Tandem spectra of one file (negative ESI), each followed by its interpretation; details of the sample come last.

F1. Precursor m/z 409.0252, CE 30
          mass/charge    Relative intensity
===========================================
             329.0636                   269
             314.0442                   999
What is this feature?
Best ion formula, uncertain: C17H13O10S-. It comes off at 5.7 min.

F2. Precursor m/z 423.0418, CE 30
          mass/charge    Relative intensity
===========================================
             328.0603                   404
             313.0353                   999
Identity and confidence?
Ion C18H15O10S-, likely [M-H]- of C18H16O10S; structure open. This scan alone may not settle the call. It comes off at 5.8 min.
Possible structures for C18H16O10S [M-H]- (probability): Mikanin 3-O-sulfate, COc1ccc(-c2oc3cc(OC)c(OC)c(O)c3c(=O)c2OS(=O)(=O)O)cc1 (0.04); Quercetin 7,3',4'-trimethyl ether 3-sulfate, COc1cc(O)c2c(=O)c(OS(=O)(=O)O)c(-c3ccc(OC)c(OC)c3)oc2c1 (0.03); COc1ccc(-c2oc3cc(OS(=O)(=O)O)c(OC)c(O)c3c(=O)c2OC)cc1 (in silico) (0.03); something else (0.90)
Fragment ions: 313.0353: C16H9O7-

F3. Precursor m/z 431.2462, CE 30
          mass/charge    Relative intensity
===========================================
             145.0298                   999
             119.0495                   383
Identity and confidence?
Best ion formula, uncertain: C26H31N4O2-. It comes off at 5.8 min.
Fragment ions: 119.0495: C8H7O-; 145.0298: C9H5O2-

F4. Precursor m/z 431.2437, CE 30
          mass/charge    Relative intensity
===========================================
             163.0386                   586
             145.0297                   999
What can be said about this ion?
Ion formula C25H35O6-; adduct and structure open. This scan alone may not settle the call. It comes off at 5.8 min.
Fragment ions: 145.0297: C9H5O2-

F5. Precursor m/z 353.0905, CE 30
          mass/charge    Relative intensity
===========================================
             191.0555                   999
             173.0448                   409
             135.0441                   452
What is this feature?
[M-H]- of C16H18O9: Chlorogenic Acid, O=C(C=Cc1ccc(O)c(O)c1)OC1CC(O)(C(=O)O)CC(O)C1O, or an isomer much like it. It comes off at 5.8 min.
Possible structures for C16H18O9 [M-H]- (probability): Chlorogenic Acid, O=C(C=Cc1ccc(O)c(O)c1)OC1CC(O)(C(=O)O)CC(O)C1O (0.37); Cryptochlorogenic acid, O=C(C=Cc1ccc(O)c(O)c1)OC1C(O)CC(O)(C(=O)O)CC1O (0.12); something else (0.51)
Fragment ions: 135.0441: C8H7O2-; 173.0448: C7H9O5-; 191.0555: C7H11O6-

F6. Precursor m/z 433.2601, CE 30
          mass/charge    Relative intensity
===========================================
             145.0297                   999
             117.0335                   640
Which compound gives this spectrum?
Ion C25H37O6-, likely [M-H]- of C25H38O6; structure open. This scan alone may not settle the call. It comes off at 5.8 min.
Possible structures for C25H38O6 [M-H]- (probability): O=C(O)CCCCCCCC(O)CCCCCCCOC(=O)C=Cc1ccc(O)cc1 (in silico) (0.04); O=C(O)CCCCCCCCC(O)CCCCCCOC(=O)C=Cc1ccc(O)cc1 (in silico) (0.03); O=C(O)CCCCCCCCC(CCCCCCO)OC(=O)C=Cc1ccc(O)cc1 (in silico) (0.03); something else (0.90)
Fragment ions: 117.0335: C8H5O-; 145.0297: C9H5O2-

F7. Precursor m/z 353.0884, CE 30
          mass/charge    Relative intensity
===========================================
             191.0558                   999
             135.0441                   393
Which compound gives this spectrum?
[M-H]- of C16H18O9, probably Chlorogenic Acid, O=C(C=Cc1ccc(O)c(O)c1)OC1CC(O)(C(=O)O)CC(O)C1O. Likely class: Cinnamic acids and derivatives. It comes off at 5.8 min.
Possible structures for C16H18O9 [M-H]- (probability): Chlorogenic Acid, O=C(C=Cc1ccc(O)c(O)c1)OC1CC(O)(C(=O)O)CC(O)C1O (0.84); Cryptochlorogenic acid, O=C(C=Cc1ccc(O)c(O)c1)OC1C(O)CC(O)(C(=O)O)CC1O (0.04); something else (0.12)
Fragment ions: 135.0441: C8H7O2- from *C=Cc1ccc(O)c(O)c1; 191.0558: C7H11O6- quinate

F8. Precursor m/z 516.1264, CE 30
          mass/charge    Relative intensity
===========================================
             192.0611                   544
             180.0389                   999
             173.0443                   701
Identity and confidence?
Best ion formula, uncertain: C25H23O12-. What was isolated is the M+1 isotope of that ion. It comes off at 5.9 min.

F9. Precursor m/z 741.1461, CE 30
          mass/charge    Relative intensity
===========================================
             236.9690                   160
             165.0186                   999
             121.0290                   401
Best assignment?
Tentatively O=C(O)c1ccc(C(=O)OCCOC(=O)c2ccc(C(=O)OCCOC(=O)c3ccc(C(=O)OCCOC(=O)c4ccc(C(=O)O)cc4)cc3)cc2)cc1 (C38H30O16, [M-H]-). It comes off at 6.0 min.
Possible structures for C38H30O16 [M-H]- (probability): O=C(O)c1ccc(C(=O)OCCOC(=O)c2ccc(C(=O)OCCOC(=O)c3ccc(C(=O)OCCOC(=O)c4ccc(C(=O)O)cc4)cc3)cc2)cc1 (0.54); O=C(O)c1cccc(C(=O)OCCOC(=O)c2cccc(C(=O)OCCOC(=O)c3cccc(C(=O)OCCOC(=O)c4cccc(C(=O)O)c4)c3)c2)c1 (in silico) (0.03); something else (0.43)
Fragment ions: 121.0290: C7H5O2-; 165.0186: C8H5O4-

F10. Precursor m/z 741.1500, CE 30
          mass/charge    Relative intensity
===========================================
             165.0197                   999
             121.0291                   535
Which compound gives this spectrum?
Tentatively O=C(O)c1ccc(C(=O)OCCOC(=O)c2ccc(C(=O)OCCOC(=O)c3ccc(C(=O)OCCOC(=O)c4ccc(C(=O)O)cc4)cc3)cc2)cc1 (C38H30O16, [M-H]-). It comes off at 6.0 min.
Possible structures for C38H30O16 [M-H]- (probability): O=C(O)c1ccc(C(=O)OCCOC(=O)c2ccc(C(=O)OCCOC(=O)c3ccc(C(=O)OCCOC(=O)c4ccc(C(=O)O)cc4)cc3)cc2)cc1 (0.55); O=C(O)c1cccc(C(=O)OCCOC(=O)c2cccc(C(=O)OCCOC(=O)c3cccc(C(=O)OCCOC(=O)c4cccc(C(=O)O)c4)c3)c2)c1 (in silico) (0.03); something else (0.42)
Fragment ions: 121.0291: C7H5O2-; 165.0197: C8H5O4-

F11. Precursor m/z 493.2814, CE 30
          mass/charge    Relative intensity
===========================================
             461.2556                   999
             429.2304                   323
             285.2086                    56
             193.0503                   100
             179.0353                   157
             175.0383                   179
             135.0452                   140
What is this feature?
Ion C27H41O8-, likely [M-H]- of C27H42O8; structure open. It comes off at 6.0 min.
Fragment ions: 135.0452: C8H7O2-; 179.0353: C9H7O4-; 193.0503: C10H9O4-; 461.2556: C26H37O7-

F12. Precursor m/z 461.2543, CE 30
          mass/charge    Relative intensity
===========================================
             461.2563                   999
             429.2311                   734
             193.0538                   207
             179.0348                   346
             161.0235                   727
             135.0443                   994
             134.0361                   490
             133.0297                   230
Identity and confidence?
Best ion formula, uncertain: C26H37O7-. It comes off at 6.0 min.
Fragment ions: 133.0297: C8H5O2-; 135.0443: C8H7O2-; 161.0235: C9H5O3-; 179.0348: C9H7O4-; 461.2563: C26H37O7- (precursor)

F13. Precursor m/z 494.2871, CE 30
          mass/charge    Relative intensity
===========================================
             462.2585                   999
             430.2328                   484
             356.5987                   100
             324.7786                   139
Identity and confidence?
Best ion formula, uncertain: C27H41O8-. What was isolated is the M+1 isotope of that ion. It comes off at 6.0 min.

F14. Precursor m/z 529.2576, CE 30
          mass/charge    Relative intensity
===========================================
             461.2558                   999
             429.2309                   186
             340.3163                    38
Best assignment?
Best ion formula, uncertain: C27H42ClO8-. This ion alone may not settle the call. It comes off at 6.0 min.

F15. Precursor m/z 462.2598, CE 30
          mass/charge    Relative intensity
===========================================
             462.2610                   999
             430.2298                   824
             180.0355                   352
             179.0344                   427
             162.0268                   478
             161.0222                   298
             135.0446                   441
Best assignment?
Best ion formula, uncertain: C26H37O7-. What was isolated is the M+1 isotope of that ion. It comes off at 6.0 min.

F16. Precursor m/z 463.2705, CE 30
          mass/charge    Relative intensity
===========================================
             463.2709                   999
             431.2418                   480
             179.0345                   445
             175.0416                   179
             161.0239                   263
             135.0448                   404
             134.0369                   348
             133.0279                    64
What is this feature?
Best ion formula, uncertain: C26H39O7-. This scan alone may not settle the call. It comes off at 6.0 min.
Fragment ions: 134.0369: C8H6O2-•; 135.0448: C8H7O2-; 161.0239: C9H5O3-; 179.0345: C9H7O4-; 431.2418: C25H35O6-; 463.2709: C26H39O7- (precursor)

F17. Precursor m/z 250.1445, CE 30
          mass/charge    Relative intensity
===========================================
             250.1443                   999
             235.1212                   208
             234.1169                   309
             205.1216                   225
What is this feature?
Ion formula C14H20NO3-; adduct and structure open. This scan alone may not settle the call. It comes off at 6.1 min.

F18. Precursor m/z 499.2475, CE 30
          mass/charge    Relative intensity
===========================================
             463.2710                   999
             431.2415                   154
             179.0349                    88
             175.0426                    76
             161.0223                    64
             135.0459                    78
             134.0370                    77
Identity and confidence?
Best ion formula, uncertain: C26H40ClO7-. This ion alone may not settle the call. It comes off at 6.1 min.
Fragment ions: 135.0459: C8H7O2-; 179.0349: C9H7O4-; 463.2710: C26H39O7-

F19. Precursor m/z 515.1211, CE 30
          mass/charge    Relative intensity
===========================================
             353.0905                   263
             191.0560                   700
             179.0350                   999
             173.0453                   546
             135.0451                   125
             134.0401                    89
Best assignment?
[M-H]- of C25H24O12, probably 3,4-di-O-caffeoylquinic acid, O=C(C=Cc1ccc(O)c(O)c1)OC1CC(O)(C(=O)O)CC(O)C1OC(=O)C=Cc1ccc(O)c(O)c1. Likely class: Organooxygen compounds. It comes off at 6.1 min.
Possible structures for C25H24O12 [M-H]- (probability): 3,4-di-O-caffeoylquinic acid, O=C(C=Cc1ccc(O)c(O)c1)OC1CC(O)(C(=O)O)CC(O)C1OC(=O)C=Cc1ccc(O)c(O)c1 (0.70); Isochlorogenic acid A, O=C(C=Cc1ccc(O)c(O)c1)OC1CC(O)(C(=O)O)CC(OC(=O)C=Cc2ccc(O)c(O)c2)C1O (0.05); something else (0.25)
Fragment ions: 135.0451: C8H7O2- from *C=Cc1ccc(O)c(O)c1; 173.0453: C7H9O5-; 179.0350: C9H7O4- caffeate; 191.0560: C7H11O6- quinate

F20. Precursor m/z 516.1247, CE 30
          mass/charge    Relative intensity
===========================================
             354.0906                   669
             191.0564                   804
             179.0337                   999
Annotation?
Ion formula C25H23O12-; adduct and structure open. What was isolated is the M+1 isotope of that ion. It comes off at 6.1 min.

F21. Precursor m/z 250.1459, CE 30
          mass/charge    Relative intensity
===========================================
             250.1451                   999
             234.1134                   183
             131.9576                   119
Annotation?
Ion C14H20NO3-, likely [M-H]- of C14H21NO3; structure open. This scan alone may not settle the call. It comes off at 6.1 min.
Fragment ions: 234.1134: C13H16NO3-; 250.1451: C14H20NO3- (precursor)

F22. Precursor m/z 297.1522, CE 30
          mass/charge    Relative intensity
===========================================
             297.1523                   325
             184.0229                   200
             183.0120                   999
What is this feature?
Ion C16H25O3S-, likely [M-H]- of C16H26O3S; structure open. Likely class: Benzene and substituted derivatives. It comes off at 6.1 min.
Possible structures for C16H26O3S [M-H]- (probability): 4-decan-3-ylbenzenesulfonic acid, CCCCCCCC(CC)c1ccc(S(=O)(=O)O)cc1 (0.19); 4-decan-2-ylbenzenesulfonic acid, CCCCCCCCC(C)c1ccc(S(=O)(=O)O)cc1 (0.07); 4-decylbenzenesulfonic acid, CCCCCCCCCCc1ccc(S(=O)(=O)O)cc1 (0.05); 4-decan-5-ylbenzenesulfonic acid, CCCCCC(CCCC)c1ccc(S(=O)(=O)O)cc1 (0.04); C10-LAS, CCCCCCC(CCC)c1ccc(S(=O)(=O)O)cc1 (0.04); something else (0.61)
Fragment ions: 183.0120: C8H7O3S-; 297.1523: C16H25O3S- (precursor)

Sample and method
Sample origin: Ipomoea batatas
Acquired on: Shimadzu LCMS-9030
Preparation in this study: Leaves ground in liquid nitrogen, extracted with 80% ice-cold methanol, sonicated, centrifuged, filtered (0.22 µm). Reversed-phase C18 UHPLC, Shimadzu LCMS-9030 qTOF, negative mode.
Study design: Leaf metabolite profiles of four sweet potato cultivars grown in a randomized block trial in South Africa were compared by untargeted LC-MS. The aim was to find biochemical differences between cultivars.
Sample metadata: extract: 80% methanol; strain: Atacama; material: leaves; method: reversed-phase C18, negative mode, Shimadzu LCMS-9030 qTOF
Dataset: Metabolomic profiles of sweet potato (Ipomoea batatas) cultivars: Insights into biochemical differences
